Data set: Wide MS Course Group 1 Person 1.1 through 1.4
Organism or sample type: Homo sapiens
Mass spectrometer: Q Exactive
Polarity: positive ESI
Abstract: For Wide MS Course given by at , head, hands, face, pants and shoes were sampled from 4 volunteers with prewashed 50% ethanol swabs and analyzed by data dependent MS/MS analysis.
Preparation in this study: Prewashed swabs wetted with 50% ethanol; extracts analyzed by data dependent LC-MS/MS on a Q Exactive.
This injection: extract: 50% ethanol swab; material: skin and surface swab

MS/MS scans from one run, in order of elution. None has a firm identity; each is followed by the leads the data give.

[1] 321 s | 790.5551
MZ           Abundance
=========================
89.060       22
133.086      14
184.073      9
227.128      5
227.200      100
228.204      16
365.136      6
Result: Tentatively CCCCCCCCCCCC(=O)OCCOCCOCCOCCOCCOCCOCCOCCOCCOCCOCCOCCOCCO or a related isomer (C38H76O15, [M+NH4]+). A better scan would help confirm this. (p = 0.55).
Peak formulas, by exact mass: 227.200 C14H27O2+; 227.128 C12H19O4+; 133.086 C6H13O3+; 89.060 C4H9O2+
Possible structures for C38H76O15 [M+NH4]+ (probability): CCCCCCCCCCCC(=O)OCCOCCOCCOCCOCCOCCOCCOCCOCCOCCOCCOCCOCCO 55%; something else 45%

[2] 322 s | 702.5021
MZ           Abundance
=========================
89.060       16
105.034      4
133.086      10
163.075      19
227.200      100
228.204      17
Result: [M+NH4]+ of C34H68O13; probably CCCCCCCCCCCC(=O)OCCOCCOCCOCCOCCOCCOCCOCCOCCOCCOCCO or a near isomer. (p = 0.74).
Peak formulas, by exact mass: 227.200 C14H27O2+; 163.075 C10H11O2+; 133.086 C6H13O3+; 105.034 C7H5O+; 89.060 C4H9O2+
Possible structures for C34H68O13 [M+NH4]+ (probability): CCCCCCCCCCCC(=O)OCCOCCOCCOCCOCCOCCOCCOCCOCCOCCOCCO 74%; something else 26%

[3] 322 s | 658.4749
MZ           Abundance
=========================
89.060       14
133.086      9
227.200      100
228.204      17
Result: Tentatively CCCCCCCCCCCC(=O)OCCOCCOCCOCCOCCOCCOCCOCCOCCOCCO or a related isomer (C32H64O12, [M+NH4]+). Class: Fatty Acyls. (p = 0.69).
Peak formulas, by exact mass: 227.200 C14H27O2+; 133.086 C6H13O3+; 89.060 C4H9O2+
Possible structures for C32H64O12 [M+NH4]+ (probability): CCCCCCCCCCCC(=O)OCCOCCOCCOCCOCCOCCOCCOCCOCCOCCO 69%; something else 31%

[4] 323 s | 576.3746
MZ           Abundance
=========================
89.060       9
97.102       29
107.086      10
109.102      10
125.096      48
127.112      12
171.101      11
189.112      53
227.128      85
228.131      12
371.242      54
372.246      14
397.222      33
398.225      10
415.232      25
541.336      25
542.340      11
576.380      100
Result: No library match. No confident formula. Small ions: 127.112 C8H15O+, 109.102 C8H13+, 107.086 C8H11+, 97.102 C7H13+, 89.060 C4H9O2+.

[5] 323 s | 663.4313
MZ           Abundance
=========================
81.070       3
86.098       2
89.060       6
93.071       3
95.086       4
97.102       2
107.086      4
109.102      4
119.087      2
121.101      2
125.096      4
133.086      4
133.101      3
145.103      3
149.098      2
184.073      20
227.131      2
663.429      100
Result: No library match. No confident formula. Small ions: 133.101 C10H13+, 133.086 C6H13O3+, 121.101 C9H13+, 109.102 C8H13+, 107.086 C8H11+, 97.102 C7H13+, 95.086 C7H11+, 89.060 C4H9O2+, 81.070 C6H9+.

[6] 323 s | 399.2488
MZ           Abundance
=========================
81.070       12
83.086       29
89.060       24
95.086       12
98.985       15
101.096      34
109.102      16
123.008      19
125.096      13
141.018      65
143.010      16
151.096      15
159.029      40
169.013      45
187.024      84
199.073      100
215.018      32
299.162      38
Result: [M+H]+ of C18H39O7P; probably Tri(butoxyethyl)phosphate, CCCCOCCOP(=O)(OCCOCCCC)OCCOCCCC or a near isomer. A better scan would help confirm this. (p = 0.75).
Peak formulas, by exact mass: 299.162 C12H28O6P+; 199.073 C6H16O5P+; 151.096 C6H15O4+; 143.010 C2H8O5P+; 141.018 C6H5O4+; 109.102 C8H13+; 101.096 C6H13O+; 98.985 H4O4P+; 95.086 C7H11+; 89.060 C4H9O2+; 83.086 C6H11+; 81.070 C6H9+
Possible structures for C18H39O7P [M+H]+ (probability): Tri(butoxyethyl)phosphate, CCCCOCCOP(=O)(OCCOCCCC)OCCOCCCC 42%; something else 58%

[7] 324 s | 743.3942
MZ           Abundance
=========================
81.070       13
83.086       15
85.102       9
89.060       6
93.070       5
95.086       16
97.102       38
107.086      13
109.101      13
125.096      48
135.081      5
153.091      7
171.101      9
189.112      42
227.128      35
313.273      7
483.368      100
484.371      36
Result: A weak lead: PI 25:1;O2, C34H63O15P, [M+H]+. A better scan would help confirm this. (p = 0.59).
Peak formulas, by exact mass: 483.368 C28H51O6+; 313.273 C19H37O3+; 227.128 C12H19O4+; 189.112 C9H17O4+; 171.101 C9H15O3+; 153.091 C9H13O2+; 109.101 C8H13+; 107.086 C8H11+; 97.102 C7H13+; 95.086 C7H11+; 93.070 C7H9+; 89.060 C4H9O2+; 85.102 C6H13+; 83.086 C6H11+; 81.070 C6H9+

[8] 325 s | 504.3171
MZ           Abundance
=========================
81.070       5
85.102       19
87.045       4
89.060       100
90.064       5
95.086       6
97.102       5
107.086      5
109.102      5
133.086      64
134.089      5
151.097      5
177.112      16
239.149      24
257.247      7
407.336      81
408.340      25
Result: [M+NH4]+ of C22H46O9S; probably C12-alkyl-5-ethoxy-sulfate, CCCCCCCCCCCCOCCOCCOCCOCCOCCOS(=O)(=O)O or a near isomer. Class: Organic sulfuric acids and derivatives. (p = 0.72).
Peak formulas, by exact mass: 407.336 C22H47O6+ loss of H3NO3S; 257.247 C16H33O2+; 239.149 C10H23O6+; 177.112 C8H17O4+; 151.097 C6H15O4+; 133.086 C6H13O3+; 109.102 C8H13+; 107.086 C8H11+; 97.102 C7H13+; 95.086 C7H11+; 89.060 C4H9O2+; 87.045 C4H7O2+; 85.102 C6H13+; 81.070 C6H9+
Possible structures for C22H46O9S [M+NH4]+ (probability): C12-alkyl-5-ethoxy-sulfate, CCCCCCCCCCCCOCCOCCOCCOCCOCCOS(=O)(=O)O 72%; something else 28%
